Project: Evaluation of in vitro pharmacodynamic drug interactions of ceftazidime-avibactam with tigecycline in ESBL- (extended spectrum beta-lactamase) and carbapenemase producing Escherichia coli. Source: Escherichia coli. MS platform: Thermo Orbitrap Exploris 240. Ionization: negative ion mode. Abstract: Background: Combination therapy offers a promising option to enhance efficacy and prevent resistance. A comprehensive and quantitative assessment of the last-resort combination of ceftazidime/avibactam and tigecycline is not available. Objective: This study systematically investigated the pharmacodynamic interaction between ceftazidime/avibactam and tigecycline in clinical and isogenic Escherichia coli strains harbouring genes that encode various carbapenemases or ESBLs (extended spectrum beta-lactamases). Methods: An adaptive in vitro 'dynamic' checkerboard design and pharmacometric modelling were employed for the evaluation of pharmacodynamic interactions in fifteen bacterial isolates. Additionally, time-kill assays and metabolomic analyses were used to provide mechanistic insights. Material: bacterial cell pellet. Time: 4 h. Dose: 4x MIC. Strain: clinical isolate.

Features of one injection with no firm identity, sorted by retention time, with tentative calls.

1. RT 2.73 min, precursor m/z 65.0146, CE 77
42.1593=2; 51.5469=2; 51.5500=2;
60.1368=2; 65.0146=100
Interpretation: Composition C3HN2-; not identified further. May be an in-source fragment.

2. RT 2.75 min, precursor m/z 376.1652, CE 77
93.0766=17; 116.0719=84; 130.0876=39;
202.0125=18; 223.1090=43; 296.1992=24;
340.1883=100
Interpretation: Tentative composition C16H27ClN3O5-.
Structure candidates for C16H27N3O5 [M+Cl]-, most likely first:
- CCC(C)C(NC(=O)C1CCC(=O)N1)C(=O)NC(C(=O)O)C(C)C (in silico) 10%
- CC(C)CC(NC(=O)C1CCC(=O)N1)C(=O)NC(C(=O)O)C(C)C (in silico) 3%
- none of these 87%
Annotated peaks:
- 116.0719: C5H10NO2-
- 130.0876: C6H12NO2-
- 223.1090: C11H15N2O3- loss of C5H12ClNO2
- 296.1992: C15H26N3O3- loss of CHClO2
- 340.1883: C16H26N3O5- loss of HCl

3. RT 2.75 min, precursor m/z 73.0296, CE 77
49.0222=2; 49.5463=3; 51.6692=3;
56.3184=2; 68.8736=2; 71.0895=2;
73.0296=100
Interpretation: Tentative composition C3H5O2-. A better scan would help confirm this.

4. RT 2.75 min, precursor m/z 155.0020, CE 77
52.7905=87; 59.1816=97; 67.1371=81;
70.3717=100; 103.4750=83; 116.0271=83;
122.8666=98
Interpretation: Tentative composition C3H7O5S-. A better scan would help confirm this. Much of the strong signal is not assigned to this ion.

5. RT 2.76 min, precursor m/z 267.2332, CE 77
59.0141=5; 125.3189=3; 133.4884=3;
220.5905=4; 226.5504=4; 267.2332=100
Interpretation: Composition C17H31O2-; not identified further. A better scan would help confirm this.

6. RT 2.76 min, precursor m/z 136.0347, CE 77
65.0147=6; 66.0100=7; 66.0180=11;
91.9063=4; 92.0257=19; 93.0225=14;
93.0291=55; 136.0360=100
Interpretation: Composition C5H3N4O-; not identified further. The selected precursor is its M+1 isotope peak.

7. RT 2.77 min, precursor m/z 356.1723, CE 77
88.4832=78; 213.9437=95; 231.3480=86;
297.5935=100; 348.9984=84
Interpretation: Tentative composition C17H26NO7-. A better scan would help confirm this. Much of the strong signal is not assigned to this ion.

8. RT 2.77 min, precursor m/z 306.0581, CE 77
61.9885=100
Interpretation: Formula candidates: C9H12N3O9-, score 0.73. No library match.

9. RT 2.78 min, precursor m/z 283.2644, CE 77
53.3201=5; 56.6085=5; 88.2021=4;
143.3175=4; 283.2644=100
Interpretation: Composition C18H35O2-; not identified further. A better scan would help confirm this.

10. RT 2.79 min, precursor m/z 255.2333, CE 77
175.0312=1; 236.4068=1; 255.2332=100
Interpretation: Composition C16H31O2-; not identified further. A better scan would help confirm this.

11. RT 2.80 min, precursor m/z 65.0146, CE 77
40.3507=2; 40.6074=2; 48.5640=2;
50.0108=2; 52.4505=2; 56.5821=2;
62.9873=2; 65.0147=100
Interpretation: Composition C3HN2-; not identified further. A better scan would help confirm this.

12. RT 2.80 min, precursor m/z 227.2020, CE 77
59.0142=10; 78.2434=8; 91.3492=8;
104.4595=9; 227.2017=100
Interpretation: Tentative composition C14H27O2-. A better scan would help confirm this.

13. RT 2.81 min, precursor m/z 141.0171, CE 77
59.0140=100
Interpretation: Tentative composition C4H6NaO4-. This ion alone may not settle the call.
Annotated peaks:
- 59.0140: C2H3O2- loss of C2H3NaO2

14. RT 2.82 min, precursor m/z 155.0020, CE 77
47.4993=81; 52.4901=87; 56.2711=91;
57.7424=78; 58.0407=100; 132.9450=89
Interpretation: Tentative composition C3H7O5S-. This ion alone may not settle the call. Much of the strong signal is not assigned to this ion.

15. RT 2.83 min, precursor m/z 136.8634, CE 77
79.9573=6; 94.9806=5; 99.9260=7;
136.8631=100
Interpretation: Likely inorganic or metal-containing ion. A better scan would help confirm this. The spectrum may be mixed.

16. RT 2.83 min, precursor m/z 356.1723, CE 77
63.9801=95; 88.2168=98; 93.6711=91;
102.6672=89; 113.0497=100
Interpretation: Tentative composition C17H26NO7-. A better scan would help confirm this. Much of the strong signal is not assigned to this ion.

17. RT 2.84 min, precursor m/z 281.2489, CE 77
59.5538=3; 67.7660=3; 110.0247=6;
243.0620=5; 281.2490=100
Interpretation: Tentative composition C18H33O2-. May be an in-source fragment. The spectrum may be mixed.

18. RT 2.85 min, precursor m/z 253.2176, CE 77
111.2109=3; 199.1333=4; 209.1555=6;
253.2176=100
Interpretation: Composition C16H29O2-; not identified further. A better scan would help confirm this.

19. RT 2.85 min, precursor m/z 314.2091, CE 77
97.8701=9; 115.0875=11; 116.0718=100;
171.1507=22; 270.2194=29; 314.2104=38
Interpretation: [M-H]- of C15H29N3O4; probably CC(C)C(N)C(=O)NC(C(=O)NC(C(=O)O)C(C)C)C(C)C or a near isomer. Likely class: Polypeptides.
Structure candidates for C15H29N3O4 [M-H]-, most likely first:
- CC(C)C(N)C(=O)NC(C(=O)NC(C(=O)O)C(C)C)C(C)C 71%
- none of these 29%
Annotated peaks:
- 115.0875: C5H11N2O- loss of C10H17NO3
- 116.0718: C5H10NO2- loss of C10H18N2O2
- 171.1507: C9H19N2O- loss of C6H9NO3
- 270.2194: C14H28N3O2- loss of CO2
- 314.2104: precursor

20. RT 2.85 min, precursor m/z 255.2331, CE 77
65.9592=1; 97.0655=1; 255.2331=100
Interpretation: Tentative composition C16H31O2-. A better scan would help confirm this.

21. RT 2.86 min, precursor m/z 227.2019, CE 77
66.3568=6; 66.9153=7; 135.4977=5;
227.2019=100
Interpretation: Composition C14H27O2-; not identified further. A better scan would help confirm this.

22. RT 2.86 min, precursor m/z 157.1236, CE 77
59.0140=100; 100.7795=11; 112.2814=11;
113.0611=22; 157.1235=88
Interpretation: C9H17O2-; most likely C9H18O2 as [M-H]-. No structure assigned. The spectrum may be mixed.
Annotated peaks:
- 59.0140: C2H3O2- loss of C7H14
- 113.0611: C6H9O2- loss of C3H8
- 157.1235: precursor

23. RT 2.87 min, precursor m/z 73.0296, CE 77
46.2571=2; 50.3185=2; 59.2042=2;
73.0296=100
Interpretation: Composition C3H5O2-; not identified further. A better scan would help confirm this.

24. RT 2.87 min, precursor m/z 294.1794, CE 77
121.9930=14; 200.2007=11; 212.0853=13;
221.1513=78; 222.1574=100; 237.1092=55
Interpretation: Composition C17H25O4-; not identified further. The selected precursor is its M+1 isotope peak.

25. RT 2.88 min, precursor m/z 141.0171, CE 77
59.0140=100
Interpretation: Composition C4H6NaO4-; not identified further. This ion alone may not settle the call.
Annotated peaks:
- 59.0140: C2H3O2- loss of C2H3NaO2
